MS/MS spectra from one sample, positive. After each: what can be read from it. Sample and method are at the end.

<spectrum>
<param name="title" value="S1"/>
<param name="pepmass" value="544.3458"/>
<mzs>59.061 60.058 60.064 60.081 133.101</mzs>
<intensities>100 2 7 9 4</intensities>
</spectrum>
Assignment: Tentative formulas, best first: C35H47ClN3+ (score 0.31, explains 79%). By mass alone: 60.081 C3H10N+, 59.061 C2H7N2+. CE 30.

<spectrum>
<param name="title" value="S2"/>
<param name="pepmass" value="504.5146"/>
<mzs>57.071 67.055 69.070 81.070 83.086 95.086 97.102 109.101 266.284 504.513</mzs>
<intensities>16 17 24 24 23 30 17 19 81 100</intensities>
<ion>"C4H9+" "C5H7+" "C5H9+" "C6H9+" "C6H11+" "C7H11+" "C7H13+" "C8H13+" "" "precursor"</ion>
</spectrum>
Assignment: The ion is C34H66NO+. CE 30.

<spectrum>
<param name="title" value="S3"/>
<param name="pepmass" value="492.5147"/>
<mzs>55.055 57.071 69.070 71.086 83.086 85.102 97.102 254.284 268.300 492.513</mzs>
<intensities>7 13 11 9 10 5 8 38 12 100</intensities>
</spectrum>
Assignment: By mass alone: 97.102 C7H13+, 85.102 C6H13+, 83.086 C6H11+, 71.086 C5H11+, 69.070 C5H9+, 57.071 C4H9+, 55.055 C4H7+. CE 30.

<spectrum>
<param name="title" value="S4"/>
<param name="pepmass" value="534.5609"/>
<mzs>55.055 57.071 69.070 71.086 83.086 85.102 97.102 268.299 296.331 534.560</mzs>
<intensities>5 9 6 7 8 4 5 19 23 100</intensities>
<ion>"C4H7+" "C4H9+" "C5H9+" "C5H11+" "C6H11+" "C6H13+" "C7H13+" "" "" "precursor"</ion>
</spectrum>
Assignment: The ion is C36H72NO+. CE 30.

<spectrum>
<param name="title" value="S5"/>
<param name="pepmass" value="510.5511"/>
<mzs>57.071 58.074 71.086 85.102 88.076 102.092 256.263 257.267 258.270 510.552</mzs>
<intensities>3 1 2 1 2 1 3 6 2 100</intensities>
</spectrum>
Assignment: By mass alone: 102.092 C5H12NO+, 88.076 C4H10NO+, 85.102 C6H13+, 71.086 C5H11+, 57.071 C4H9+. CE 30.

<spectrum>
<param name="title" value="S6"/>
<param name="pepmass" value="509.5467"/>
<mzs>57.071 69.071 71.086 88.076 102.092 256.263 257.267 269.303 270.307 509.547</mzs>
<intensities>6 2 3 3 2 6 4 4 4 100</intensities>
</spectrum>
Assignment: By mass alone: 102.092 C5H12NO+, 88.076 C4H10NO+, 71.086 C5H11+, 69.071 C5H9+, 57.071 C4H9+. CE 30.

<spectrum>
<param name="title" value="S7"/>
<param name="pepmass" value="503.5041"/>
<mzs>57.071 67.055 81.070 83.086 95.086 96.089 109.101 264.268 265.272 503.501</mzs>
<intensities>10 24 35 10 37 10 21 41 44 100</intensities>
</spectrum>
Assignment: By mass alone: 109.101 C8H13+, 95.086 C7H11+, 83.086 C6H11+, 81.070 C6H9+, 67.055 C5H7+, 57.071 C4H9+. CE 30.

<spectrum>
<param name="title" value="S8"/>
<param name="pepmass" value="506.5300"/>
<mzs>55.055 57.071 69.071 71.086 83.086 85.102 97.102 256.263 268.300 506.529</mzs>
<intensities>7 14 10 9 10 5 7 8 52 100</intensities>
<ion>"C4H7+" "C4H9+" "C5H9+" "C5H11+" "C6H11+" "C6H13+" "C7H13+" "" "" "precursor"</ion>
</spectrum>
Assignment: The ion is C34H68NO+. Class: Fatty Acyls. CE 30.

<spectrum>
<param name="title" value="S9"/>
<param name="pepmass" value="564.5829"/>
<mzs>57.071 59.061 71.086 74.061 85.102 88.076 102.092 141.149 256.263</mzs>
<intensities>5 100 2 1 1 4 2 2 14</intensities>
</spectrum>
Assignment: Tentative formulas, best first: C36H74N3O+ (score 0.28, explains 79%). By mass alone: 59.061 C2H7N2+. CE 30.

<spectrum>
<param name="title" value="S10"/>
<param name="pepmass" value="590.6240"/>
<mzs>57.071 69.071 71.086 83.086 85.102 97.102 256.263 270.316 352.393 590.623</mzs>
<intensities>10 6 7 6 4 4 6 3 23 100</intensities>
<ion>"C4H9+" "C5H9+" "C5H11+" "C6H11+" "C6H13+" "C7H13+" "" "C18H40N+" "" "precursor"</ion>
</spectrum>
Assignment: Likely formula C40H79NO ([M+H]+, ion C40H80NO+). CE 30.
Ranked candidates for C40H79NO [M+H]+: CCCCCCCCC=CCCCCCCCCCCCCCCNC(=O)CCCCCCCCCCCCCCC (in silico) (12%); none of these (88%)

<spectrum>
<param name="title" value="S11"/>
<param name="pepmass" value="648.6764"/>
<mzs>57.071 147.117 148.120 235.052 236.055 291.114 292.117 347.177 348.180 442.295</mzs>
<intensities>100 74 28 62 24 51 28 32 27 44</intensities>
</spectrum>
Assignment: By mass alone: 57.071 C4H9+. CE 30.

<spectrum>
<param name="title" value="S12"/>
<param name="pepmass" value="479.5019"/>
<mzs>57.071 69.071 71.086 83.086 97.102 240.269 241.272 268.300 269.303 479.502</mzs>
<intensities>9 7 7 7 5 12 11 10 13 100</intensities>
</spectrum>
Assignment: Likely formula C32H63NO ([M+H]+, ion C32H64NO+). The selected precursor is its M+1 isotope peak. CE 30.

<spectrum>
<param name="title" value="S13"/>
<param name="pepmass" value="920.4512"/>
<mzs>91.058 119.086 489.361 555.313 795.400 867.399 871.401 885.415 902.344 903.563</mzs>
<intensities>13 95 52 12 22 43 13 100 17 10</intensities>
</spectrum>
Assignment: Precursor loses H2O + NH3 to 885.415. By mass alone: 119.086 C9H11+. CE 30.

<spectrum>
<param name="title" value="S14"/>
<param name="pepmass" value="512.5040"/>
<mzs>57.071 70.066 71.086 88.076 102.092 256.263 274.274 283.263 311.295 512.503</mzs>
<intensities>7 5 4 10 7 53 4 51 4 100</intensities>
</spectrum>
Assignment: The ion is C32H66NO3+. CE 30.

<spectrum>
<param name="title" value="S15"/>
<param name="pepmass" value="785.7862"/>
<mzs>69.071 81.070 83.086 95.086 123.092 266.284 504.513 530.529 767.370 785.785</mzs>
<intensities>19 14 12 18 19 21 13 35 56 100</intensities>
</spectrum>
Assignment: By mass alone: 123.092 C7H11N2+, 95.086 C7H11+, 83.086 C6H11+, 81.070 C6H9+, 69.071 C5H9+. CE 30.

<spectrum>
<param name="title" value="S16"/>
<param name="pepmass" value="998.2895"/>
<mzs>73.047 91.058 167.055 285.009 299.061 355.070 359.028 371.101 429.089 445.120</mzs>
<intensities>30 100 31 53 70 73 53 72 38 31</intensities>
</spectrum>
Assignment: Reads as siloxane background ion. CE 30.

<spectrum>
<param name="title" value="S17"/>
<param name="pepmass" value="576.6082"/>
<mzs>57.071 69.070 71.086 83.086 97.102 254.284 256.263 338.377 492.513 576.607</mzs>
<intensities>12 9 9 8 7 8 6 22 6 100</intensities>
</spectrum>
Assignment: Likely formula C39H77NO ([M+H]+, ion C39H78NO+). CE 30.

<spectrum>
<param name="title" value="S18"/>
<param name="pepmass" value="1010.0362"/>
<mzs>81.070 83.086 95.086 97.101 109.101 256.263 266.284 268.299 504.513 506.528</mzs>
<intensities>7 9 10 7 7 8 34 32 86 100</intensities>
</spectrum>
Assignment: By mass alone: 109.101 C8H13+, 97.101 C7H13+, 95.086 C7H11+, 83.086 C6H11+, 81.070 C6H9+. CE 30.

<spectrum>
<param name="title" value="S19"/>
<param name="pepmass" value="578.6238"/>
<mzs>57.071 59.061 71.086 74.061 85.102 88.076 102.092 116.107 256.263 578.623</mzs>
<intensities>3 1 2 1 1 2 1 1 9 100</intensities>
<ion>"C4H9+" "" "C5H11+" "C3H8NO+" "C6H13+" "C4H10NO+" "C5H12NO+" "C6H14NO+" "" "precursor"</ion>
</spectrum>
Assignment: The ion is C39H80NO+. Class: Fatty Acyls. CE 30.

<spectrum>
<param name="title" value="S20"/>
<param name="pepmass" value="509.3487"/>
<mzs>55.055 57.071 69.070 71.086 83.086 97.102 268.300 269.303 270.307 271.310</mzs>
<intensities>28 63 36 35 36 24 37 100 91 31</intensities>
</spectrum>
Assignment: By mass alone: 97.102 C7H13+, 83.086 C6H11+, 71.086 C5H11+, 69.070 C5H9+, 57.071 C4H9+, 55.055 C4H7+. CE 30.

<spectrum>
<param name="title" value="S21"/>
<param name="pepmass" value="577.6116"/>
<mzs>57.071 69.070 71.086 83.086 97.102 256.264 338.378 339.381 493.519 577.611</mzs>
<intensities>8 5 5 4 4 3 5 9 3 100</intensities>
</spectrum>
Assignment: Likely formula C39H77NO ([M+H]+, ion C39H78NO+). The selected precursor is its M+1 isotope peak. CE 30.

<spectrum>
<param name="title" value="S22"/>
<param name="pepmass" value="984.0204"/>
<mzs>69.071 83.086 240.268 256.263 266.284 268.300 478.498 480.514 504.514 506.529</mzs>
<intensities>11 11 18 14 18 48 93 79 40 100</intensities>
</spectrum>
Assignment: By mass alone: 83.086 C6H11+, 69.071 C5H9+. CE 30.

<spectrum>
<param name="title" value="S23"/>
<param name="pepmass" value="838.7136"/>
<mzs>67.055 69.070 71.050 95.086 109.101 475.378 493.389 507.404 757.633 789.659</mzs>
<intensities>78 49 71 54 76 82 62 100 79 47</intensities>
<ion>"C5H7+" "C5H9+" "C4H7O+" "C7H11+" "C8H13+" "" "" "" "" ""</ion>
</spectrum>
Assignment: Likely formula C50H92O8 ([M+NH4]+, ion C50H96NO8+). CE 30.
Ranked candidates for C50H92O8 [M+NH4]+: CCCCCCCCC=CCCCCCCCC(=O)OCC(COC(=O)CCCCCCCC(OC)OC)OC(=O)CCCCCCCC=CCCCCCCCC (in silico) (12%); CCCCCCCCC=CCCCCCCCC(=O)OCC(COC(=O)CCCCCCCC=CCCCCCCCC)OC(=O)CCCCCCCC(OC)OC (in silico) (4%); none of these (84%)

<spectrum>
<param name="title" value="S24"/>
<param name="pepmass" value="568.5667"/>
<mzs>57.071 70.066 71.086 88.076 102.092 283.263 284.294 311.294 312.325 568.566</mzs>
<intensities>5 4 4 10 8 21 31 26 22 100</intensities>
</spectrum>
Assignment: By mass alone: 102.092 C5H12NO+, 88.076 C4H10NO+, 71.086 C5H11+, 70.066 C4H8N+, 57.071 C4H9+. CE 30.

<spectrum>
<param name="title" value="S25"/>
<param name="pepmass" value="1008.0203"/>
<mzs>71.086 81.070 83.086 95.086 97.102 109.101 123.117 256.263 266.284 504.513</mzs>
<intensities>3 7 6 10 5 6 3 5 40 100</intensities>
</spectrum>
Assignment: The ion is C68H131N2O2+. CE 30.

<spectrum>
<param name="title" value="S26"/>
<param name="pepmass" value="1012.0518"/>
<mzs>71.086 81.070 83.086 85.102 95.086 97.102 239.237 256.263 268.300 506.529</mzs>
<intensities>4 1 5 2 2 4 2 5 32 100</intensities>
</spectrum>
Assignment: The ion is C68H135N2O2+. CE 30.

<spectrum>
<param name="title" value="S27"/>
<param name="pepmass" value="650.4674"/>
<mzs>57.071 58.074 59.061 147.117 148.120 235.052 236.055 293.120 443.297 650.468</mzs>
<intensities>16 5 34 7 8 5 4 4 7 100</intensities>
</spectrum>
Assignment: By mass alone: 147.117 C11H15+, 59.061 C2H7N2+, 57.071 C4H9+. CE 30.

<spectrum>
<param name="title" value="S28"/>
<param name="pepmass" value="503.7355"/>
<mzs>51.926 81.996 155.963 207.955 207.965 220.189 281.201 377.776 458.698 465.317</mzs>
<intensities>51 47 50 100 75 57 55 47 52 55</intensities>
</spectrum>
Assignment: Reads as inorganic or metal-containing ion. CE 30.

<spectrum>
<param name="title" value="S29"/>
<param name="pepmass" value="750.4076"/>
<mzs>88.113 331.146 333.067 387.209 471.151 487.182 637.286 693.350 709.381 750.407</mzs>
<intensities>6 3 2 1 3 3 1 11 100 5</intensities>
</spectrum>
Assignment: Tentative formulas, best first: C39H60NO13+ (score 0.26, explains 86%). By mass alone: 88.113 C5H14N+. CE 30.

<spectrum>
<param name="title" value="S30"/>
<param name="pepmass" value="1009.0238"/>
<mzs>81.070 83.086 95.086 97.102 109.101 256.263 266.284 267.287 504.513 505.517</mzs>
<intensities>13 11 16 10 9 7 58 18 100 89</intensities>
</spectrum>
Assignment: Best ion formula, uncertain: C68H131N2O2+. The selected precursor is its M+1 isotope peak. CE 30.
